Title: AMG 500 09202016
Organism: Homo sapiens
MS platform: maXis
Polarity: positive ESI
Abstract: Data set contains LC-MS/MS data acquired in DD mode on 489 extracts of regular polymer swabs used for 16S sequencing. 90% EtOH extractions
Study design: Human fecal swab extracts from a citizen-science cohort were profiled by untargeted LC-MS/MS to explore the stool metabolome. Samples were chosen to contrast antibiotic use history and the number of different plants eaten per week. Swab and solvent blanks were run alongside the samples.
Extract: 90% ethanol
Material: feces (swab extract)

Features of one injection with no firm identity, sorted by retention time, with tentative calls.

spec = Spectrum(id="F1", precursor_mz=359.3517, rt_sec=448, ions=[(85.102, 18), (89.059, 75), (99.118, 11), (107.071, 100, "C4H11O3+"), (111.118, 8), (164.115, 6), (179.107, 6), (251.128, 7), (357.285, 22), (357.317, 29)])
Annotation: Tentative composition C22H47O3+. This scan alone may not settle the call.
Structure candidates for C22H46O3 [M+H]+, most likely first: 2-(2-octadecoxyethoxy)ethanol, CCCCCCCCCCCCCCCCCCOCCOCCO 0.11; 2-methoxy-3-octadecoxypropan-1-ol, CCCCCCCCCCCCCCCCCCOCC(CO)OC 0.10; 2-[2-(16-methylheptadecoxy)ethoxy]ethanol, CC(C)CCCCCCCCCCCCCCCOCCOCCO 0.06; 1-methoxy-3-octadecoxypropan-2-ol, CCCCCCCCCCCCCCCCCCOCC(O)COC 0.06; other 0.67

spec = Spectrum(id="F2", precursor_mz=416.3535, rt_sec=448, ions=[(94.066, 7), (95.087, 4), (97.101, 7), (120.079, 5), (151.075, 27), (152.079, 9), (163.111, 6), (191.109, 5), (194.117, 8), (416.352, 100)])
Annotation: Tentative composition C27H46NO2+. This scan alone may not settle the call.

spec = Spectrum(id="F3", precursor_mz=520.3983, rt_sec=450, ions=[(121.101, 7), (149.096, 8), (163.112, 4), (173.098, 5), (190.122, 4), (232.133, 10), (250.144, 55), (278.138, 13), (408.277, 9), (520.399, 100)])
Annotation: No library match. No confident formula. Fragments with one fitting formula: 163.112 C11H15O+, 121.101 C9H13+.

spec = Spectrum(id="F4", precursor_mz=869.7096, rt_sec=454, ions=[(98.984, 100, "H4O4P+"), (116.995, 10), (191.106, 4, "C12H15O2+"), (267.171, 19, "C12H28O4P+"), (432.358, 5), (435.360, 24), (436.361, 6)])
Annotation: [2M+H]+ of C24H51O4P; best candidate, uncertain: Tris(2-ethylhexyl)phosphate, CCCCC(CC)COP(=O)(OCC(CC)CCCC)OCC(CC)CCCC. This ion alone may not settle the call.

spec = Spectrum(id="F5", precursor_mz=429.3722, rt_sec=455, ions=[(98.984, 11), (135.080, 15, "C9H11O+"), (151.076, 11, "C9H11O2+"), (152.084, 12), (163.113, 8), (164.084, 19), (189.090, 14, "C12H13O2+"), (191.106, 92, "C12H15O2+"), (192.111, 7), (429.372, 100, "precursor")])
Annotation: The ion is C29H49O2+. This scan alone may not settle the call.

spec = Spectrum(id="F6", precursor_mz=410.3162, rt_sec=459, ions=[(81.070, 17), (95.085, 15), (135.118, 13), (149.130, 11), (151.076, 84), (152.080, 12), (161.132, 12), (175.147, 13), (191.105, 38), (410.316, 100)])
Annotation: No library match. No confident formula. Fragments with one fitting formula: 161.132 C12H17+, 95.085 C7H11+, 81.070 C6H9+.

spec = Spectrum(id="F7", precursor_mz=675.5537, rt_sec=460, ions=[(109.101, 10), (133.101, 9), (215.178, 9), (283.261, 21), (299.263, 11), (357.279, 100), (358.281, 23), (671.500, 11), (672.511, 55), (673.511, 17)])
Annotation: Tentative composition C42H75O6+. This scan alone may not settle the call.

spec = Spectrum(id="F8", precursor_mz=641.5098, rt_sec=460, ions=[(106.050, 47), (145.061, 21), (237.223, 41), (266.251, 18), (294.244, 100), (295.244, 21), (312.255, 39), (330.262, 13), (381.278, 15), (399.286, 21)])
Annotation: The ion is C36H69N2O7+. This scan alone may not settle the call.

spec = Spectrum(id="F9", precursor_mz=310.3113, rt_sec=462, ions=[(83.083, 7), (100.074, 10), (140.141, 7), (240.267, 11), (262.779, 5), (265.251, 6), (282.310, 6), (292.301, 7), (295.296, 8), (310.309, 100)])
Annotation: Tentative composition C20H40NO+. This scan alone may not settle the call.

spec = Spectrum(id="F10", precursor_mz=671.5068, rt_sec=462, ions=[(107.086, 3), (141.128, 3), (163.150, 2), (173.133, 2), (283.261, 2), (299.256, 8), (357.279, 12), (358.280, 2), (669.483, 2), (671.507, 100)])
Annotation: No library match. No confident formula. Fragments with one fitting formula: 173.133 C13H17+, 107.086 C8H11+.

spec = Spectrum(id="F11", precursor_mz=673.5388, rt_sec=464, ions=[(93.069, 14, "C7H9+"), (95.087, 16), (97.101, 14, "C7H13+"), (253.251, 17, "C17H33O+"), (299.258, 100, "C18H35O3+"), (300.259, 27), (357.279, 85, "C24H37O2+"), (358.284, 12), (670.505, 12), (671.501, 38)])
Annotation: Tentative composition C42H73O6+.

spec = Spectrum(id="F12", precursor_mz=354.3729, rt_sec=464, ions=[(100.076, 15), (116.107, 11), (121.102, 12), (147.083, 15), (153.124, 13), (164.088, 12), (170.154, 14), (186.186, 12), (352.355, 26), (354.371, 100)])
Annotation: Tentative composition C23H48NO+. This scan alone may not settle the call.

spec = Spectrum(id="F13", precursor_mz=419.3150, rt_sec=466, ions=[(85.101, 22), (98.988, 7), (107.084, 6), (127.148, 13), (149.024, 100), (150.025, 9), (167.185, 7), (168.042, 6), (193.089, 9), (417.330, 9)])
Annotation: Tentative composition C26H43O4+.

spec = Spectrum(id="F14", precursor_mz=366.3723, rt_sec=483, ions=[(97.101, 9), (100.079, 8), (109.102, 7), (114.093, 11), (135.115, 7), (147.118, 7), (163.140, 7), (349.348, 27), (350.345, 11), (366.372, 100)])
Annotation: Tentative composition C24H48NO+.

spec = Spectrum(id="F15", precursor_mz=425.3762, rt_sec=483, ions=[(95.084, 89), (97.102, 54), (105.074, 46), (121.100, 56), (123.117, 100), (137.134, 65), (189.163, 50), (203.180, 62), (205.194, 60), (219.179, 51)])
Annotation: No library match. No confident formula. Fragments with one fitting formula: 123.117 C9H15+, 97.102 C7H13+.
